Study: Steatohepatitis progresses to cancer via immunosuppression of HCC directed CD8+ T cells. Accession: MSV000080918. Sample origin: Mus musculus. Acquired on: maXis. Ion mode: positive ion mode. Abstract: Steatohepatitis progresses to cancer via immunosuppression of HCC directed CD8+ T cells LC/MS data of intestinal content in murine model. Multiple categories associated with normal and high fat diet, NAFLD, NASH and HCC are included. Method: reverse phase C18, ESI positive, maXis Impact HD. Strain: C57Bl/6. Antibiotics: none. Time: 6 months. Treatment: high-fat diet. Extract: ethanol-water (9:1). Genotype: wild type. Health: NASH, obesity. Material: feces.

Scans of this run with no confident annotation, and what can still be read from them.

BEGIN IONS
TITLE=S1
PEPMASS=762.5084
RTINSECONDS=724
184.071 100 C5H15NO4P+
621.487 34 C41H65O4+
760.594 32
762.514 27
759.632 18
622.499 17
124.999 13 C2H6O4P+
185.071 11
760.657 11
598.536 8
599.538 8 C40H71O3+
171.110 6
237.219 6 C16H29O+
311.254 6
623.477 5 C37H68O5P+
759.500 5
118.072 5
496.357 5
END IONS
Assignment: Composition C43H73NO8P+; not identified further. This scan alone may not settle the call. (p = 0.96)

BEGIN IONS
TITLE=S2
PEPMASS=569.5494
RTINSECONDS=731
285.277 100 C18H37O2+
257.248 85 C16H33O2+
566.576 26
286.281 26
311.313 21
275.252 13
310.314 11
567.577 11
282.274 8
283.298 8 C19H39O+
300.304 7
312.315 7
549.556 7
167.140 6
465.796 6
195.152 6
196.072 5
566.467 5
END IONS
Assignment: Tentative composition C36H73O4+. (p = 0.80)

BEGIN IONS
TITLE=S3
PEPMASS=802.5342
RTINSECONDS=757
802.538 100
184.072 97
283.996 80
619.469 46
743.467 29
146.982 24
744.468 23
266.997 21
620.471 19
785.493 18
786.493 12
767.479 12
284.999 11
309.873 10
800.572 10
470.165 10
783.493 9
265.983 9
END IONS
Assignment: Tentative composition C44H78NNaO8P+. (p = 0.58)

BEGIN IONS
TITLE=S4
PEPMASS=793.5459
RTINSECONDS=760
725.556 100
793.543 55 C44H78N2O8P+ precursor
184.070 44
666.482 36 C38H69NO6P+
667.487 33
726.564 27
543.492 23
542.503 22
650.513 21
649.513 20
790.579 16
791.532 15
790.529 14
791.578 11
111.126 9
727.572 9
521.263 9 C28H42O7P+
777.495 8
END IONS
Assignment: A weak lead: PC 36:7, C44H74NO8P, [M+NH4]+. (p = 0.58)

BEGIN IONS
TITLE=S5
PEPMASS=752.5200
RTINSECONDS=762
184.072 100 C5H15NO4P+
752.522 68 C42H75NO8P+ precursor
361.271 35 C23H37O3+
146.982 28
569.452 27
362.278 27 C19H41NO3P+
611.504 24 C40H67O4+
749.546 23
389.259 21
612.510 20 C36H71NO4P+
750.531 19
608.510 17
388.261 14
693.450 14 C39H66O8P+ (loss of C3H9N)
570.461 11
164.011 9
325.275 8
548.474 8 C31H67NO4P+
END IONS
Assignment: Tentative composition C42H75NO8P+. Class: Glycerophospholipids. (p = 0.76)

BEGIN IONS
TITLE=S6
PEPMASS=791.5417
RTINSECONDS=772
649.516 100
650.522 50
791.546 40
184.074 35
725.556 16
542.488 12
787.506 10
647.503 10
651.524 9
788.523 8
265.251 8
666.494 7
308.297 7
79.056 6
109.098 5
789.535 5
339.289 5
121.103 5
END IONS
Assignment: Tentative composition C45H77NO8P+. The selected precursor is its M+1 isotope peak. (p = 0.56)

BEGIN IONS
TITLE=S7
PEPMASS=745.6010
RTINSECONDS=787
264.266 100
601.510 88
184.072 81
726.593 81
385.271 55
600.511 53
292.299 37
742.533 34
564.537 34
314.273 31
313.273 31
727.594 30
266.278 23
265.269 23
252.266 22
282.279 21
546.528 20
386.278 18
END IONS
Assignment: Neutral losses: H2O to 727.594. Formula: undetermined. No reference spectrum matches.

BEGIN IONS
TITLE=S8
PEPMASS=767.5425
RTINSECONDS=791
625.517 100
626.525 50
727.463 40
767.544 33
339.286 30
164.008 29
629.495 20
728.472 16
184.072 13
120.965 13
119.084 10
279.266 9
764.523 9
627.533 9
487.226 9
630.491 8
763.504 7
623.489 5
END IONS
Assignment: Tentative composition C43H77NO8P+. The selected precursor is its M+1 isotope peak. (p = 0.74)

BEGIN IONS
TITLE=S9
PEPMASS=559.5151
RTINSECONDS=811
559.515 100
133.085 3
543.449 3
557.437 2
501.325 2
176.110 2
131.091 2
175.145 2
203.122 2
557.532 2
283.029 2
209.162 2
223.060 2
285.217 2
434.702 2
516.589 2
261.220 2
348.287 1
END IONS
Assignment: Composition C34H68N2NaO2+; not identified further. This ion alone may not settle the call.

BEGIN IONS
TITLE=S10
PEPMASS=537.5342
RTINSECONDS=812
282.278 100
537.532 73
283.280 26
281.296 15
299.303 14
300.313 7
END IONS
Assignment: Ranked ion formulas (unconfirmed): C34H69N2O2+, score 0.41. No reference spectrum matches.

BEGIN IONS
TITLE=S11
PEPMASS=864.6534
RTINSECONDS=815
864.657 100 C48H91NNaO10+ precursor
862.601 3
184.069 2
532.295 2
720.474 2
370.278 2
549.481 2
745.491 2
313.209 2
469.304 2
577.518 2
593.522 1 C39H70NaO2+
299.263 1
317.108 1
575.520 1 C34H71O6+
702.612 1
795.491 1
862.759 1
END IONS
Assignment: Tentative composition C48H91NNaO10+. This ion alone may not settle the call. (p = 0.72)

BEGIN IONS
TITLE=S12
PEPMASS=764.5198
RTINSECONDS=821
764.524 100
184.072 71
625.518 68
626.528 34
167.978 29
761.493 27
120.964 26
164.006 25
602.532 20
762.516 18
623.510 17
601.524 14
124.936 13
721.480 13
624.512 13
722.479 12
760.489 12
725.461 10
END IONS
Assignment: Tentative composition C41H76NNaO8P+. This ion alone may not settle the call.

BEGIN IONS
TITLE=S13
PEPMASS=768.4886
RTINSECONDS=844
768.494 100 C43H72NNaO7P+ precursor
164.007 63 C2H8NNaO4P+
184.072 56
729.483 46
120.965 45
730.489 28
631.506 27 C41H68NaO3+
766.537 26
226.025 17
649.519 17 C41H70NaO4+
765.522 17
463.224 16
167.978 14
726.478 10 C41H70NNaO6P+ (loss of C2H2O)
626.518 9
142.948 9
124.935 8
625.506 8
END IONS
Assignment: Tentative composition C43H72NNaO7P+. This ion alone may not settle the call. (p = 0.63)

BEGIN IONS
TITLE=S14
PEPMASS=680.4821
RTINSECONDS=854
663.452 100 C42H64O4P+ (loss of NH3)
495.265 46 C30H40O4P+
551.331 37 C34H48O4P+
664.453 34
607.390 31 C38H56O4P+ (loss of C4H11N)
439.199 18 C26H32O4P+
552.333 17
383.140 16 C22H24O4P+
537.496 16 C38H65O+
327.076 14 C18H16O4P+
608.389 13 C37H55NO4P+ (loss of C5H12)
142.939 12
496.259 9 C29H39NO4P+
609.428 7
538.483 7
665.459 6
677.592 6
440.214 6
END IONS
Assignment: Likely Tris(2,4-di-tert-butylphenyl)phosphate, CC(C)(C)c1ccc(OP(=O)(Oc2ccc(C(C)(C)C)cc2C(C)(C)C)Oc2ccc(C(C)(C)C)cc2C(C)(C)C)c(C(C)(C)C)c1 (C42H63O4P, [M+NH4]+). Class: Organic phosphoric acids and derivatives. (p = 0.73).
Structure candidates for C42H63O4P [M+NH4]+, most likely first: Tris(2,4-di-tert-butylphenyl)phosphate, CC(C)(C)c1ccc(OP(=O)(Oc2ccc(C(C)(C)C)cc2C(C)(C)C)Oc2ccc(C(C)(C)C)cc2C(C)(C)C)c(C(C)(C)C)c1 0.73 | none of these 0.27

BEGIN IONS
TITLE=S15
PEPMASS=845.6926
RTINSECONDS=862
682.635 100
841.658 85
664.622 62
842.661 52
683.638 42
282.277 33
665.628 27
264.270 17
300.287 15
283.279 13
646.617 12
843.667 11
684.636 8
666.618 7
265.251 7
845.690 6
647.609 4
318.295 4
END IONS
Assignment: Tentative composition C48H94NO10+. The selected precursor is its M+1 isotope peak. (p = 0.73)

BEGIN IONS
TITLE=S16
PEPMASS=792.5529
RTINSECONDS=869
651.534 100 C43H71O4+
792.557 60 C45H79NO8P+ precursor
184.072 49 C5H15NO4P+
790.536 29
652.535 28
167.978 24
164.009 21 C4H7NO4P+
788.623 20
226.023 14
725.555 13
543.492 11
608.474 11 C36H67NO4P+
649.514 10
99.117 10 C7H15+
666.487 9
788.562 9
121.102 9 C9H13+
790.634 9
END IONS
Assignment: Tentative composition C45H79NO8P+. Class: Glycerophospholipids. (p = 0.89)

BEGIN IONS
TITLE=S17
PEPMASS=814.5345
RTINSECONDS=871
814.535 100 C45H78NNaO8P+ precursor
673.512 22
674.524 17
164.007 13 C2H8NNaO4P+
771.491 13 C43H73NaO8P+ (loss of C2H5N)
811.612 10
810.598 8
120.967 7 C2H2O4P+
651.534 6
184.073 6
812.550 5
633.483 5
772.494 4
812.477 4
487.223 4 C25H37NaO6P+
812.600 4
687.560 3
811.526 3
END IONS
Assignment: Tentative composition C45H78NNaO8P+. (p = 0.58)
